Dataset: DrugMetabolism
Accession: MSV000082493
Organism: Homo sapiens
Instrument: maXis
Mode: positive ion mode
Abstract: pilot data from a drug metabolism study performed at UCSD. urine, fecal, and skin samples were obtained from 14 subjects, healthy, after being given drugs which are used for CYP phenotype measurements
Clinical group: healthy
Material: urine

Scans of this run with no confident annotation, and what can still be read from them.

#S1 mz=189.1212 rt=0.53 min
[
85.0264  53 = C4H5O2+ (loss of C4H12N2O);
85.0597  59;
102.0888  50;
105.0629  333;
134.0459  70;
142.1211  64;
143.1126  76;
170.9135  53;
170.9982  59;
171.1111  70 = C8H15N2O2+ (loss of H2O);
172.0949  999 = C8H14NO3+ (loss of NH3);
173.1028  95;
174.9529  48;
174.9711  64;
183.0513  67;
189.1236  509 = C8H17N2O3+ precursor
]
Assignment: Likely formula C8H16N2O3 ([M+H]+, ion C8H17N2O3+).

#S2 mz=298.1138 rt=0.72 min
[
137.0628  69;
149.0343  59 = C7H5N2O2+ (loss of C4H11N3O3);
151.1101  69;
165.0508  108 = C4H9N2O5+ (loss of C7H7N3);
166.0701  999;
167.0742  202;
169.0338  75 = C5H5N4O3+ (loss of C6H11NO2);
238.9352  65;
274.8826  75;
279.2294  55;
280.0258  85;
281.1970  88
]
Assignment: Ion formula probably C11H16N5O5+. Class: Purine nucleosides.

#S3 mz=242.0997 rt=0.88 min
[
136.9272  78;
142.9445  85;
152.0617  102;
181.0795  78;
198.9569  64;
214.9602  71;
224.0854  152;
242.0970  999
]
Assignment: Ion formula C9H17NNaO5+; adduct and structure open. This ion alone may not settle the call.

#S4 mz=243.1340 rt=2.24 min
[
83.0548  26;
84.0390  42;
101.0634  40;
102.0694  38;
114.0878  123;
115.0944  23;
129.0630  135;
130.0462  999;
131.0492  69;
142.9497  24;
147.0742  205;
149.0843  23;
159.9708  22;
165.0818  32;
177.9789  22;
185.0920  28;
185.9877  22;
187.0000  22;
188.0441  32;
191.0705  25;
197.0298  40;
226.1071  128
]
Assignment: Likely formula C11H18N2O4 ([M+H]+, ion C11H19N2O4+). Much of the strong signal is not assigned to this ion.

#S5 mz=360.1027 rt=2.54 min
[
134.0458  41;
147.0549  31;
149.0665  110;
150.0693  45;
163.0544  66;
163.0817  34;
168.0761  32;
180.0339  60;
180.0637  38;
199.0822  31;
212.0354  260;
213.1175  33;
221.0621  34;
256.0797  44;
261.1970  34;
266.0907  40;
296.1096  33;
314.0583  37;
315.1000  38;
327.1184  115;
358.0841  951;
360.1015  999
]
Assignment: Ion formula C17H18N3O4S+; adduct and structure open. This scan alone may not settle the call.

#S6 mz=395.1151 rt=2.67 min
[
121.0626  174 = C8H9O+;
133.0627  999 = C9H9O+;
134.0635  148;
147.0748  169;
149.0583  767 = C9H9O2+;
149.1008  126;
150.0595  133;
159.0196  109;
159.0816  75 = C8H15OS+;
183.1317  77;
201.1249  92 = C14H17O+ (loss of C5H6O6S);
220.1369  213;
221.0791  109 = C12H13O4+ (loss of C7H10O3S);
229.0193  356;
297.1483  184 = C19H21O3+ (loss of H2O4S);
337.1039  189;
355.1178  104;
359.0923  114 = C19H19O5S+ (loss of 2 H2O);
377.1131  464;
378.1059  220;
379.1009  80;
393.1043  80
]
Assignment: Ion formula probably C19H23O7S+. This ion alone may not settle the call.

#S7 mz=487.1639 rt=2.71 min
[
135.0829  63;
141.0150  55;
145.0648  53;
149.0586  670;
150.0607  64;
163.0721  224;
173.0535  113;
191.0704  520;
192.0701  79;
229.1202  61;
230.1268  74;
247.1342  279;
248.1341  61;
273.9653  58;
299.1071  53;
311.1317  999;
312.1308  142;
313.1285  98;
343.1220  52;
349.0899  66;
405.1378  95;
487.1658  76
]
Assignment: Tentative formulas, best first: C23H27N4O6S+, score 0.21. Precursor loses C6H8O6 to 311.1317. Small ions: 173.0535 C6H9N2O4+.

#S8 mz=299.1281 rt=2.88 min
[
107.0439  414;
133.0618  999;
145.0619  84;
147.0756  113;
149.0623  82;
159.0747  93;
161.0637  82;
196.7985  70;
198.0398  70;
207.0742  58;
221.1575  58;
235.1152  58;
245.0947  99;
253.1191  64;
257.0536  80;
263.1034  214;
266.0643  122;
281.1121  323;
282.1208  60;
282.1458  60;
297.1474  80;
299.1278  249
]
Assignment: Tentatively Enterolactone, O=C1OCC(Cc2cccc(O)c2)C1Cc1cccc(O)c1 (C18H18O4, [M+H]+). Much of the strong signal is not assigned to this ion.

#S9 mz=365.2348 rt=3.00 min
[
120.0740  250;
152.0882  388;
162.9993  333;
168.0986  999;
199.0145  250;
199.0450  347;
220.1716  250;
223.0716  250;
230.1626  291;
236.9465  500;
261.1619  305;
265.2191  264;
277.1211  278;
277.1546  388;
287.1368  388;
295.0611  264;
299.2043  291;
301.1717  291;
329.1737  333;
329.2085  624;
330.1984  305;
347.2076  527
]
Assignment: Ion formula C21H33O5+; adduct and structure open. This scan alone may not settle the call.

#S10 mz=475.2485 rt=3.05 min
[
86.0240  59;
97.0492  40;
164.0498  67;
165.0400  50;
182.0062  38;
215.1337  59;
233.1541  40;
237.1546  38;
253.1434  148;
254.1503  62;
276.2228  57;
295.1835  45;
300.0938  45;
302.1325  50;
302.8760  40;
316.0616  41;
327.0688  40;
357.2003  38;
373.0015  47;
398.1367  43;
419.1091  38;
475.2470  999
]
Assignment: Precursor loses C6H12O6 to 295.1835. Small ions: 97.0492 C3H5N4+, 86.0240 C3H4NO2+.

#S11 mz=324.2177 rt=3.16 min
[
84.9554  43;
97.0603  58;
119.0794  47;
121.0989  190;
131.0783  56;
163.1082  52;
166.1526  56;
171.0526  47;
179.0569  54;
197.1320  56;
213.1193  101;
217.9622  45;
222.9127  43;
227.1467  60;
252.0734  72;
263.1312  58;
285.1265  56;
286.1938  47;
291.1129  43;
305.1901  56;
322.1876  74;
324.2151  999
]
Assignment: Ion formula probably C16H31NNaO4+. This ion alone may not settle the call.

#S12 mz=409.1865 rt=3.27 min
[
120.0872  36;
123.0805  21;
127.1087  21;
135.0810  51 = C9H11O+;
158.1081  26;
159.0244  22;
159.0792  114 = C11H11O+;
187.1406  36;
197.1259  32;
214.9997  25;
215.1419  999 = C15H19O+ (loss of C6H10O7);
216.1483  26;
217.1663  27;
225.2648  23;
233.1505  146 = C15H21O2+ (loss of C6H8O6);
238.0268  25;
366.9269  26;
368.0000  28;
373.1263  21;
393.0316  26;
393.1846  27;
409.1865  87 = C21H29O8+ precursor
]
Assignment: Likely formula C21H28O8 ([M+H]+, ion C21H29O8+). This scan alone may not settle the call.

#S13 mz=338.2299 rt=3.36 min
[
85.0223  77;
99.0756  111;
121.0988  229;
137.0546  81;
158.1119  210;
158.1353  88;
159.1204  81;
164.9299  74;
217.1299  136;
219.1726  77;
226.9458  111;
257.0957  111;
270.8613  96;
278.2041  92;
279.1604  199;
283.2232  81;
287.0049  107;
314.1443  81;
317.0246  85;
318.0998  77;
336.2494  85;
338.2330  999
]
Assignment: Ion formula probably C19H32NO4+. This scan alone may not settle the call.

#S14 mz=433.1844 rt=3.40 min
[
138.1049  80;
142.9464  100;
181.0096  75 = C6H6NaO5+;
246.8536  55;
246.9541  58;
256.9280  102;
257.1473  999 = C15H22NaO2+ (loss of C6H8O6);
258.1532  340;
269.1184  77;
271.0725  55;
296.8538  77;
310.8730  61;
314.9151  66;
332.0161  64;
335.0215  66;
336.3924  86;
358.0607  58;
368.2806  72;
391.0778  89;
405.1225  80;
414.3139  72;
433.1789  539 = C21H30NaO8+ precursor
]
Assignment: Ion formula probably C21H30NaO8+. This scan alone may not settle the call.

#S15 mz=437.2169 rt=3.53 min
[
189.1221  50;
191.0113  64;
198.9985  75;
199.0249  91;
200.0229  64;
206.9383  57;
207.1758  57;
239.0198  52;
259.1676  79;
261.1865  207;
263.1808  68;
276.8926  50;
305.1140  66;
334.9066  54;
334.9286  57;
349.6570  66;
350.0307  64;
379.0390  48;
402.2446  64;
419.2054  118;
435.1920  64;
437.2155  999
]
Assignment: Ion formula probably C21H34NaO8+. This ion alone may not settle the call.

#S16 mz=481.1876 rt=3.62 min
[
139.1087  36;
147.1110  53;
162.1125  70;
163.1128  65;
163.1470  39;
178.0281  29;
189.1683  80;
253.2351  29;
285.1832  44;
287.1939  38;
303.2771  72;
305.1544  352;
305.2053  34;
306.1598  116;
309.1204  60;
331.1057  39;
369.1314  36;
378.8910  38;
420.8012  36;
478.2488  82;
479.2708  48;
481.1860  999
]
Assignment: Precursor loses C6H8O6 to 305.1544. Small ions: 147.1110 C6H15N2O2+.

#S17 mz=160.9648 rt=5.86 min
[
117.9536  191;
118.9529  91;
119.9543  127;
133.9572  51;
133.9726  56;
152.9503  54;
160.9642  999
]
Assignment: Likely inorganic or metal-containing ion. This scan alone may not settle the call.
